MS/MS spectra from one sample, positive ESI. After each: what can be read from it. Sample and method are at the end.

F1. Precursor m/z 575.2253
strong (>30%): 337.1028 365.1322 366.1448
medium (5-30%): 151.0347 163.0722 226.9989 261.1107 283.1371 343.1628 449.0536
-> Tentative composition C31H36NaO9+. This scan alone may not settle the call. RT = 101 s

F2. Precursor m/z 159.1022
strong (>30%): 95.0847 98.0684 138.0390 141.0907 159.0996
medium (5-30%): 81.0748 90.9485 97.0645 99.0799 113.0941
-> Composition C8H15O3+; not identified further. RT = 86 s

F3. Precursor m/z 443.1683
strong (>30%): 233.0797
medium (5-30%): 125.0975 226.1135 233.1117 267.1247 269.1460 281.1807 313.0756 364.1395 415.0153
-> Tentative composition C22H28NaO8+. This scan alone may not settle the call. RT = 76 s

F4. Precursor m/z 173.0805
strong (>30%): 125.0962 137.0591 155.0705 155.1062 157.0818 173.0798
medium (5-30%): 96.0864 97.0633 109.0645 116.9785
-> C8H13O4+; most likely C8H12O4 as [M+H]+. No structure assigned. Much of the strong signal is not assigned to this ion. RT = 105 s

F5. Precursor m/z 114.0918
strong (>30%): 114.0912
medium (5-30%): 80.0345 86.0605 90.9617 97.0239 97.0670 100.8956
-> C6H12NO+; most likely C6H11NO as [M+H]+. No structure assigned. RT = 98 s

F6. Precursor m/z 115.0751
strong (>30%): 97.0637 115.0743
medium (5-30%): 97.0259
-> Composition C6H11O2+; not identified further. This scan alone may not settle the call. RT = 106 s

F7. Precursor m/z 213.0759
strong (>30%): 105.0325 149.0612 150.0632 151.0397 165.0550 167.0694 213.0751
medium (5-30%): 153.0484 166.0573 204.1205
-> Tentative composition C10H13O5+. Much of the strong signal is not assigned to this ion. RT = 74 s

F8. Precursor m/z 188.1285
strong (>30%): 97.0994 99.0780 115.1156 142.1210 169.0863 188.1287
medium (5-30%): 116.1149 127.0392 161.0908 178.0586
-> C9H18NO3+; most likely C9H17NO3 as [M+H]+. No structure assigned. Much of the strong signal is not assigned to this ion. RT = 110 s

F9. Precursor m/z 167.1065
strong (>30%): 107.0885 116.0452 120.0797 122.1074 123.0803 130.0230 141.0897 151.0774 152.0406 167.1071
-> Not annotated. RT = 97 s

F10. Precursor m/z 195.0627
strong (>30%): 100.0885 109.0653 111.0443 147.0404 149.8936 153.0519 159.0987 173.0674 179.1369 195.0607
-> Losses from the precursor: C2H2O to 153.0519. By mass alone: 111.0443 C6H7O2+, 109.0653 C7H9O+. RT = 102 s

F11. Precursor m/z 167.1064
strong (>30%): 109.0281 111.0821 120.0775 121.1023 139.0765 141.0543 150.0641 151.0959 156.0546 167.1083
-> Unassigned. RT = 105 s

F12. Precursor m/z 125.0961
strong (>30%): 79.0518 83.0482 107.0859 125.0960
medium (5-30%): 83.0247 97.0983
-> C8H13O+; most likely C8H12O as [M+H]+. No structure assigned. RT = 90 s

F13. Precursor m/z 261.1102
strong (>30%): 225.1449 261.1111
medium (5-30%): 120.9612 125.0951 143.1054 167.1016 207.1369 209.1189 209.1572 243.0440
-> Tentative composition C13H18NaO4+. This scan alone may not settle the call. RT = 90 s

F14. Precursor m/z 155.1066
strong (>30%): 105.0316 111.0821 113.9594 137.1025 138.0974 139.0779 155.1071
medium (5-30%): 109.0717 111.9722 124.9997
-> Tentative composition C9H15O2+. This scan alone may not settle the call. Much of the strong signal is not assigned to this ion. RT = 111 s

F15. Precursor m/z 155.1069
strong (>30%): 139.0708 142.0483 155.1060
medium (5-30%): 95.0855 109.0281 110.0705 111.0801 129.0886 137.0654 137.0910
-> Tentative composition C9H15O2+. RT = 112 s

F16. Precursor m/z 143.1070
strong (>30%): 125.0966 [C8H13O+ (H2O lost)] 143.1071 [precursor]
medium (5-30%): 85.0644 [C5H9O+ (C3H6O lost)] 97.1004 [C7H13+ (CH2O2 lost)] 107.0852 [C8H11+ (2 H2O lost)]
weak (<5%): 81.0693 [C6H9+ (C2H6O2 lost)] 125.1168 126.0988 127.0481 133.0344
-> Composition C8H15O2+; not identified further. This scan alone may not settle the call. RT = 82 s.
Possible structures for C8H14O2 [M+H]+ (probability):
- CCCC1CCCC(=O)O1 (21%)
- gamma-Octanolactone, CCCCC1CCC(=O)O1 (11%)
- none of these (68%)

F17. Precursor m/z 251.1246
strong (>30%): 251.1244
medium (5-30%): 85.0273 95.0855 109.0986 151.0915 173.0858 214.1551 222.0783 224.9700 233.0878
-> Tentative composition C12H20NaO4+. This scan alone may not settle the call. Much of the strong signal is not assigned to this ion. RT = 106 s

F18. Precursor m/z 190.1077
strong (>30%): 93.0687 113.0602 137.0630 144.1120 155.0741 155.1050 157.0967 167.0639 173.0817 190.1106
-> Losses from the precursor: NH3 to 173.0817. By mass alone: 113.0602 C6H9O2+. RT = 101 s

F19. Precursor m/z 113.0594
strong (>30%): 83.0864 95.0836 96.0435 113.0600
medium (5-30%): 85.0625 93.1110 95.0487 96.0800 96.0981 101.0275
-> Tentative composition C6H9O2+. This scan alone may not settle the call. RT = 74 s

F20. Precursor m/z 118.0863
strong (>30%): 118.0871 [precursor]
medium (5-30%): 77.0923 100.0767 [C5H10NO+ (H2O lost)]
-> Composition C5H12NO2+; not identified further. This scan alone may not settle the call. RT = 96 s

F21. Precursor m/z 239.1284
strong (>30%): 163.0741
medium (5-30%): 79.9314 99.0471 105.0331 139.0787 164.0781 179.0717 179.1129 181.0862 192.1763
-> C13H19O4+; most likely C13H18O4 as [M+H]+. No structure assigned. RT = 91 s

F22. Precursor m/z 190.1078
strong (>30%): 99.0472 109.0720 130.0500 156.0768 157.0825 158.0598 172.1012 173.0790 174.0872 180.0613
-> Composition C8H16NO4+; not identified further. Much of the strong signal is not assigned to this ion. RT = 103 s

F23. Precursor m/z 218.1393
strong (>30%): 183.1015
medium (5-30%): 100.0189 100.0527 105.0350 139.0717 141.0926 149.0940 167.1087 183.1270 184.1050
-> Composition C10H20NO4+; not identified further. Much of the strong signal is not assigned to this ion. RT = 95 s

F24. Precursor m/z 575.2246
strong (>30%): 337.1081 [C20H17O5+] 365.1338 [C20H22NaO5+]
medium (5-30%): 197.0625 197.0820 [C10H13O4+] 258.1339 269.0317 332.1541 338.1134 366.1415 [C20H23NaO5+•] 367.1420
-> Tentative composition C31H36NaO9+. This scan alone may not settle the call. RT = 95 s

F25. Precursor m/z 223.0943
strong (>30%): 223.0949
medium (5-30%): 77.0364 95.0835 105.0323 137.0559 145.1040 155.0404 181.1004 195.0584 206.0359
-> Tentative composition C10H16NaO4+. RT = 93 s

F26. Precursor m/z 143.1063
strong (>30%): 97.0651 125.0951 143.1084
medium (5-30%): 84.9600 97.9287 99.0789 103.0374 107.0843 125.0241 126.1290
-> Losses from the precursor: H2O to 125.0951, 2 H2O to 107.0843, C2H6O to 97.0651. By mass alone: 97.0651 C6H9O+. RT = 110 s

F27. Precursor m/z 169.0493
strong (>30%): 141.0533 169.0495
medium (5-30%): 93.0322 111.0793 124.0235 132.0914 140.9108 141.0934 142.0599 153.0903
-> Tentative composition C8H9O4+. Much of the strong signal is not assigned to this ion. RT = 99 s

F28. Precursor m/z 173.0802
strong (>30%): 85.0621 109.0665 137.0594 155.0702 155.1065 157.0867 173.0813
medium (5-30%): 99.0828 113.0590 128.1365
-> Tentative composition C8H13O4+. This scan alone may not settle the call. RT = 103 s

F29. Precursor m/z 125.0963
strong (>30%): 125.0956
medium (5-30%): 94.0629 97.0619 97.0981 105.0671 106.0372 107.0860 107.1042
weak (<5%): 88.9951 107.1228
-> Composition C8H13O+; not identified further. RT = 85 s

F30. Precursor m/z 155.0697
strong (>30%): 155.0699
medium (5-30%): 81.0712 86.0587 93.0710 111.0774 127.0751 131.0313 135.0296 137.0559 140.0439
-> Composition C8H11O3+; not identified further. This scan alone may not settle the call. RT = 109 s

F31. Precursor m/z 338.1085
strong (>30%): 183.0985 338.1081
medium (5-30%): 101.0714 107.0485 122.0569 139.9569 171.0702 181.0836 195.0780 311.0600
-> By mass alone: 101.0714 C4H9N2O+. RT = 89 s

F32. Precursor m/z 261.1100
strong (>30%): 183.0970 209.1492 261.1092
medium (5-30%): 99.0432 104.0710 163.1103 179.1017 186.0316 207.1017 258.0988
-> Tentative composition C13H18NaO4+. This scan alone may not settle the call. Much of the strong signal is not assigned to this ion. RT = 81 s

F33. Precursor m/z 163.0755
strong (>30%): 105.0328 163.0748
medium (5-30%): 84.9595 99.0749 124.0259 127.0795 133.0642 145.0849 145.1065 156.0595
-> Composition C10H11O2+; not identified further. May be an in-source fragment. RT = 84 s

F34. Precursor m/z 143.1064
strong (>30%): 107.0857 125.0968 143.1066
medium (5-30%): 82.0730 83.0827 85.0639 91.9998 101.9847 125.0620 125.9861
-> Composition C8H15O2+; not identified further. RT = 106 s

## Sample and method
Source: Homo sapiens
MS platform: maXis
Study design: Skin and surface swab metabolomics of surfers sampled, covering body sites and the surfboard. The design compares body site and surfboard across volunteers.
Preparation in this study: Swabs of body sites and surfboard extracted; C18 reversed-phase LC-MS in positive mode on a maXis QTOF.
Sample: method: C18 reversed phase, positive mode, maXis; material: skin swab: Eye
Title: Surferbiome Ireland
